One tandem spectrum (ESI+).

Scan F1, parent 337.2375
m/z=292.1990; y=1.00
m/z=81.0702; y=0.52; id=C6H9+
m/z=274.1886; y=0.30
m/z=123.0806; y=0.24; id=C8H11O+
m/z=79.0546; y=0.23; id=C6H7+
m/z=97.1014; y=0.22; id=C7H13+
m/z=111.0443; y=0.20; id=C6H7O2+
m/z=82.0735; y=0.20
m/z=125.0964; y=0.19; id=C8H13O+
m/z=93.0701; y=0.19; id=C7H9+
m/z=164.1154; y=0.19
m/z=119.0858; y=0.17; id=C9H11+
m/z=107.0858; y=0.16; id=C8H11+
m/z=124.0840; y=0.15
m/z=163.1121; y=0.15; id=C11H15O+
m/z=83.0858; y=0.14; id=C6H11+
m/z=291.1956; y=0.13; id=C18H27O3+
m/z=146.1049; y=0.13
m/z=153.1278; y=0.12; id=C10H17O+
m/z=83.0495; y=0.12; id=C5H7O+
m/z=95.0857; y=0.12; id=C7H11+
m/z=182.1260; y=0.12
m/z=126.0995; y=0.12
m/z=120.0891; y=0.12
m/z=94.0733; y=0.12
m/z=105.0701; y=0.11; id=C8H9+
m/z=98.1046; y=0.11
m/z=95.0494; y=0.11; id=C6H7O+
m/z=154.1311; y=0.11
m/z=108.0890; y=0.10
m/z=320.2303; y=0.10
m/z=145.1015; y=0.10; id=C11H13+
m/z=125.0599; y=0.10; id=C7H9O2+
m/z=91.0544; y=0.10; id=C7H7+
m/z=109.1013; y=0.10; id=C8H13+
m/z=147.0807; y=0.10; id=C10H11O+
Call: Ion formula C20H33O4+; adduct and structure open. Eluted at 12.4 min.

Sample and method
Organism listed for the study: Solanum lycopersicum
Acquired on: Q Exactive
Preparation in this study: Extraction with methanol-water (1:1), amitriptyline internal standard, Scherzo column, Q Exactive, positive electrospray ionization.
This injection: extract: methanol-water (1:1); method: Scherzo column, positive ESI, Q Exactive; material: soil
Dataset: Tomato Endophyte Positive Mode
Tags: Tomato, Endophyte
